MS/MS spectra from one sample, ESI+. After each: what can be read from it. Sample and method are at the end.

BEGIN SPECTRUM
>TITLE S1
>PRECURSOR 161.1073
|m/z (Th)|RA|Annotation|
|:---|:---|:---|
|91.055|43|C7H7+|
|103.055|42|C8H7+|
|115.054|152|C9H7+|
|116.058|36||
|117.068|200||
|142.065|31||
|143.073|427|C10H9N+•|
|144.081|999|C10H10N+|
|145.084|117||
|155.060|77||
END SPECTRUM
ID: [M+H]+ of C10H12N2, probably Tryptamine, NCCc1c[nH]c2ccccc12. Class: Indoles and derivatives. (p = 0.83). Retention 71 s.
Structure candidates for C10H12N2 [M+H]+, most likely first: Tryptamine, NCCc1c[nH]c2ccccc12 (0.83); something else (0.17)

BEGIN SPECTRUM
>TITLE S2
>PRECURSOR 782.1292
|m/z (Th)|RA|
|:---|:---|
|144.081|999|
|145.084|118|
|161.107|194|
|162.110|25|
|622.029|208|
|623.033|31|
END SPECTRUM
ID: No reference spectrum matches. No formula scored well. Fragments with one fitting formula: 161.107 C10H13N2+, 144.081 C10H10N+. Retention 73 s.

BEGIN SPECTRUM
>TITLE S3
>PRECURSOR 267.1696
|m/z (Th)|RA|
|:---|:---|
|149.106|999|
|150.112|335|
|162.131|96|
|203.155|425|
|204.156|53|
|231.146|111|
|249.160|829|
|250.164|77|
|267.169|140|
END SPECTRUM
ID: Ion formula probably C12H24N2NaO3+. Another ion of the same compound would help confirm this. Retention 104 s.

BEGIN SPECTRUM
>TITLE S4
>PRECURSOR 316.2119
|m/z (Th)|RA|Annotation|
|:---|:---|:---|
|84.081|89|C5H10N+|
|102.092|999|C5H12NO+|
|115.039|119|C5H7O3+|
|123.117|340|C9H15+|
|124.086|165||
|128.107|86|C7H14NO+|
|129.097|69||
|170.092|73||
|201.120|75||
|316.212|78|C16H30NO5+ (precursor)|
END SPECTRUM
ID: Likely formula C16H29NO5 ([M+H]+, ion C16H30NO5+). (p = 0.88). Retention 159 s.
Structure candidates for C16H29NO5 [M+H]+, most likely first: COC(=O)CCC(=O)OCCN1C(C)(C)CC(O)CC1(C)C (0.11); CC1(C)CC(OC(=O)CCCC(=O)O)CC(C)(C)N1CCO (in silico) (0.03); COC(=O)CCC(=O)OC1CC(C)(C)N(CCO)C(C)(C)C1 (in silico) (0.03); something else (0.83)

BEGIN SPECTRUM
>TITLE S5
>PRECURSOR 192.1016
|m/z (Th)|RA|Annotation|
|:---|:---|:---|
|106.064|64||
|107.050|109|C7H7O+|
|108.080|131||
|134.060|338|C8H8NO+|
|135.043|108|C8H7O2+|
|149.082|62||
|150.091|665|C9H12NO+|
|164.068|71||
|181.073|257||
|192.102|999|C11H14NO2+ (precursor)|
END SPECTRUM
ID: Ion formula probably C11H14NO2+. A better scan would help confirm this. (p = 0.89). Retention 162 s.

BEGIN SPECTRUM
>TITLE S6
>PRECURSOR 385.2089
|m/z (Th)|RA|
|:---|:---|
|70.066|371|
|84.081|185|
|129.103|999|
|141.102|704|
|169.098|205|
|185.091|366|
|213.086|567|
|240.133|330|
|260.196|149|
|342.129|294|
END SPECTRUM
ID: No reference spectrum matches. Tentative formulas, best first: C17H29N4O6+ (84% of fragment height). Fragments with one fitting formula: 84.081 C5H10N+, 70.066 C4H8N+. Retention 166 s.

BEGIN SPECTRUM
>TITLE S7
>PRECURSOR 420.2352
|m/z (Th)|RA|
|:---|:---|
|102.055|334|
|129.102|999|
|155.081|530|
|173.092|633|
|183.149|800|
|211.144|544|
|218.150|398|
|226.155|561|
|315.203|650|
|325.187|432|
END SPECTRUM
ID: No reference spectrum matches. No formula scored well. Fragments with one fitting formula: 173.092 C7H13N2O3+, 102.055 C4H8NO2+. Retention 167 s.

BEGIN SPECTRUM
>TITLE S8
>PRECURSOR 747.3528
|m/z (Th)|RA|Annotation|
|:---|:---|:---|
|213.087|139|C9H13N2O4+|
|231.060|380||
|242.149|241||
|287.135|371||
|302.134|199||
|305.145|313|C11H21N4O6+|
|330.129|999||
|331.134|161||
|443.213|273||
|571.268|101|C19H39N8O12+|
END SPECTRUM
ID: Likely formula C30H50N8O14 ([M+H]+, ion C30H51N8O14+). (p = 0.87). Retention 169 s.

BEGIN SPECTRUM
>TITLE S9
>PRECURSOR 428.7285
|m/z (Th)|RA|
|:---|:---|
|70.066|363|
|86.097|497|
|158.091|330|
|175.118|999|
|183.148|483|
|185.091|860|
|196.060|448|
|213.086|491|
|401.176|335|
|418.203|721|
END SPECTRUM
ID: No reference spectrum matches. No formula scored well. Fragments with one fitting formula: 86.097 C5H12N+, 70.066 C4H8N+. Retention 180 s.

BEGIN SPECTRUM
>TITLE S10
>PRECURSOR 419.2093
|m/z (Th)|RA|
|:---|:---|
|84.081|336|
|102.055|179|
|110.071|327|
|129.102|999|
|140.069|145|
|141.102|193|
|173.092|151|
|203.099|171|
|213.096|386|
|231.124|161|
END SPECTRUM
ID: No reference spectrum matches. No formula scored well. Fragments with one fitting formula: 173.092 C7H13N2O3+, 110.071 C5H8N3+, 102.055 C4H8NO2+, 84.081 C5H10N+. Retention 181 s.

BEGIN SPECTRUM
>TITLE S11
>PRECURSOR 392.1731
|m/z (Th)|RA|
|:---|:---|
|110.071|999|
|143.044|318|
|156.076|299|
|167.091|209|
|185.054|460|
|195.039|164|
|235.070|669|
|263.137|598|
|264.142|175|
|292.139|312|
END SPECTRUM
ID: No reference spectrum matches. No formula scored well. Fragments with one fitting formula: 110.071 C5H8N3+. Retention 183 s.

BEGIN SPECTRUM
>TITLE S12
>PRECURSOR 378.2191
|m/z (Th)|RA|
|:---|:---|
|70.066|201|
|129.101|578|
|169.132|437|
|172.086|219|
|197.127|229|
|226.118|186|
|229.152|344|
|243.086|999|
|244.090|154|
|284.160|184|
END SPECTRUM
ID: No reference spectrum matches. No formula scored well. Fragments with one fitting formula: 70.066 C4H8N+. Retention 196 s.

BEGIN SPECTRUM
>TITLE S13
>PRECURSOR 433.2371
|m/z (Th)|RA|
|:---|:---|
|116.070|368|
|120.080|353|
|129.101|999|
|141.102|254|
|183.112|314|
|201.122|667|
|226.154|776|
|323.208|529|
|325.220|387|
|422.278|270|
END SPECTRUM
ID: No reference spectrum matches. No formula scored well. Fragments with one fitting formula: 116.070 C5H10NO2+. Retention 200 s.

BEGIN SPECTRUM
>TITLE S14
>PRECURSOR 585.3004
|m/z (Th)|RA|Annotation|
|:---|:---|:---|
|86.098|254||
|110.072|290|C5H8N3+|
|129.104|174||
|143.119|999||
|156.079|716||
|171.114|645||
|185.166|279|C10H21N2O+|
|239.117|255||
|257.126|703|C10H17N4O4+|
|270.184|318||
END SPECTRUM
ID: Ion formula probably C29H41N6O7+. A better scan would help confirm this. (p = 0.67). Retention 211 s.
Structure candidates for C29H40N6O7 [M+H]+, most likely first: NC(=O)CCC(NC(=O)C1CCCN1C(=O)C(N)Cc1ccccc1)C(=O)N1CCCC1C(=O)N1CCCC1C(=O)O (in silico) (0.14); something else (0.86)

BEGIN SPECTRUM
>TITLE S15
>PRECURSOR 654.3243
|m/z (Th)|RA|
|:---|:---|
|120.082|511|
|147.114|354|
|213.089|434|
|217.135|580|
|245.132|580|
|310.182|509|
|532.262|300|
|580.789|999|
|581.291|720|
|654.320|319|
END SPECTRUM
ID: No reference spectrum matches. No formula scored well. Fragments with one fitting formula: 120.082 C8H10N+. Retention 212 s.

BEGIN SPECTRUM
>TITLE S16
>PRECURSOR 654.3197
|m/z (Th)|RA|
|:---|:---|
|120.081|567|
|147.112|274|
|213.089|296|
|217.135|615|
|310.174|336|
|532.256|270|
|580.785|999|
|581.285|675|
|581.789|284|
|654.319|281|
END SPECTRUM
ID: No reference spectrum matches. No formula scored well. Fragments with one fitting formula: 120.081 C8H10N+. Retention 214 s.

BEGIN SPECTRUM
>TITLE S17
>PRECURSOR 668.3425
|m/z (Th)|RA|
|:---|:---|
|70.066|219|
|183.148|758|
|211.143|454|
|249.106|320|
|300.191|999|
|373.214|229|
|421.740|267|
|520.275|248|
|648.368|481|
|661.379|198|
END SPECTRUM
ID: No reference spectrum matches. No formula scored well. Fragments with one fitting formula: 70.066 C4H8N+. Retention 221 s.

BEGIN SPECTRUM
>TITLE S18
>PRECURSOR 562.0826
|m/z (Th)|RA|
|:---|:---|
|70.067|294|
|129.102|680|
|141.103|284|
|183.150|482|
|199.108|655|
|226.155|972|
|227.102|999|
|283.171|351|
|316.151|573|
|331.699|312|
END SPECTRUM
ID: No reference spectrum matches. No formula scored well. Fragments with one fitting formula: 141.103 C7H13N2O+. Retention 242 s.

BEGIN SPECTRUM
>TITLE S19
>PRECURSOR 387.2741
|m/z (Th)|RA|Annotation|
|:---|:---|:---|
|70.066|46||
|86.097|86|C5H12N+|
|110.069|63|C3H9N3Na+|
|120.081|100|C8H10N+|
|178.121|166|C9H17NNaO+|
|205.131|999|C10H18N2NaO+|
|206.133|115||
|209.139|76||
|224.107|64||
|328.133|47||
END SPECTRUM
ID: Ion formula probably C20H36N4NaO2+. (p = 0.78). Retention 246 s.

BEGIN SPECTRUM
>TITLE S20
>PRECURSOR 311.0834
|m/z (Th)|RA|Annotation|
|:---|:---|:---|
|92.051|117||
|108.045|381|C6H6NO+|
|141.055|72|C7H9O3+|
|154.062|146|C6H8N3O2+|
|155.071|105|C8H11O3+|
|156.013|374||
|156.078|999|C6H10N3O2+|
|218.024|78|C6H8N3O4S+|
|245.105|88|C12H13N4O2+|
|311.083|134|C12H15N4O4S+ (precursor)|
END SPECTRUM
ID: [M+H]+ of C12H14N4O4S, probably Sulfadimethoxine, COc1cc(NS(=O)(=O)c2ccc(N)cc2)nc(OC)n1. Class: Benzene and substituted derivatives. (p = 0.79). Retention 262 s.
Structure candidates for C12H14N4O4S [M+H]+, most likely first: Sulfadimethoxine, COc1cc(NS(=O)(=O)c2ccc(N)cc2)nc(OC)n1 (0.79); sulphamoprine, COc1cc(OC)nc(NS(=O)(=O)c2ccc(N)cc2)n1 (0.09); Sulfadoxine, COc1ncnc(NS(=O)(=O)c2ccc(N)cc2)c1OC (0.05); something else (0.07)

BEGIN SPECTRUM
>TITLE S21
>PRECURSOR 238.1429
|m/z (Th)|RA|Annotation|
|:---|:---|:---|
|109.065|76|C7H9O+|
|119.086|50|C9H11+|
|136.113|245|C9H14N+|
|137.096|60|C9H13O+|
|148.074|161||
|149.081|39||
|150.127|56|C10H16N+|
|178.122|999|C11H16NO+|
|179.126|103||
|238.145|104|C13H20NO3+ (precursor)|
END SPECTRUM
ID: Likely formula C13H19NO3 ([M+H]+, ion C13H20NO3+). (p = 0.85). Retention 323 s.

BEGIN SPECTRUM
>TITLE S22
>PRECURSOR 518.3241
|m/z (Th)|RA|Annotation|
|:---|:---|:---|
|104.106|232|C5H14NO+|
|124.999|54|C2H6O4P+|
|184.074|999|C5H15NO4P+|
|337.280|172||
|518.321|109|C26H49NO7P+ (precursor)|
END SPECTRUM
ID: Likely the lipid LPC 18:3 (C26H48NO7P, [M+H]+). (p = 0.77). Retention 392 s.

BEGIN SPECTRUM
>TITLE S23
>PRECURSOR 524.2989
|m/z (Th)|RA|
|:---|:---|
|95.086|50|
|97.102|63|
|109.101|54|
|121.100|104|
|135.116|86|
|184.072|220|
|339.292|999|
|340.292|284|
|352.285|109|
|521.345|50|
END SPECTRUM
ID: The ion is C24H47NO9P+. A better scan would help confirm this. Retention 413 s.

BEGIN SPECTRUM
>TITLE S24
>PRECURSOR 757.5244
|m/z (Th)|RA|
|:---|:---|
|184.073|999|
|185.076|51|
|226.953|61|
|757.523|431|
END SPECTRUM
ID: Ion formula probably C41H75NO9P+. Class: Glycerophospholipids. The selected precursor is its M+1 isotope peak. (p = 0.81). Retention 588 s.

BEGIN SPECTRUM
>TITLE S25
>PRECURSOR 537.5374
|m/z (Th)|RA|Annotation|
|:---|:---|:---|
|281.295|141|C18H37N2+|
|282.279|999|C18H36NO+|
|283.283|240||
|299.307|141|C18H39N2O+|
|300.306|35||
|537.532|37|C34H69N2O2+ (precursor)|
END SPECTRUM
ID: Tentatively N-[2-(hexadecanoylamino)ethyl]hexadecanamide, CCCCCCCCCCCCCCCC(=O)NCCNC(=O)CCCCCCCCCCCCCCC or a related isomer (C34H68N2O2, [M+H]+). Class: Fatty Acyls. (p = 0.68). Retention 716 s.
Structure candidates for C34H68N2O2 [M+H]+, most likely first: N-[2-(hexadecanoylamino)ethyl]hexadecanamide, CCCCCCCCCCCCCCCC(=O)NCCNC(=O)CCCCCCCCCCCCCCC (0.68); something else (0.32)

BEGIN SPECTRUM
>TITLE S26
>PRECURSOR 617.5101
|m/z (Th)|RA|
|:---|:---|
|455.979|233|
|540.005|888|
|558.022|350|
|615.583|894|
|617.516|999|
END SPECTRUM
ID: Reads as inorganic or metal-containing ion. A better scan would help confirm this. (p = 0.78). Retention 761 s.

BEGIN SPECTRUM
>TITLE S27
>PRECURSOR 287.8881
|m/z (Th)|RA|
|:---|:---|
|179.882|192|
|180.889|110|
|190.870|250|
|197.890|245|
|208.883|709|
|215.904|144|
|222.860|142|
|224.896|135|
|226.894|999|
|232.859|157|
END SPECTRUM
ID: Reads as inorganic or metal-containing ion. (p = 0.80). Retention 800 s.

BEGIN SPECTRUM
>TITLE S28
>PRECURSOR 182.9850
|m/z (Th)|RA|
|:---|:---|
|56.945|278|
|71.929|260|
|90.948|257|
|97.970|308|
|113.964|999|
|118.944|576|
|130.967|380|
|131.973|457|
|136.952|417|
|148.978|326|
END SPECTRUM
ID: Reads as inorganic or metal-containing ion. (p = 0.80). Retention 805 s.

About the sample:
Source given for the study: food metagenome
Mass spectrometer: maXis
Method: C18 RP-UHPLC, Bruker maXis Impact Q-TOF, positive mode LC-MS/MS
Material: food and beverage
Extract: ethanol
Title: Global Foodomics dataset 3500
MassIVE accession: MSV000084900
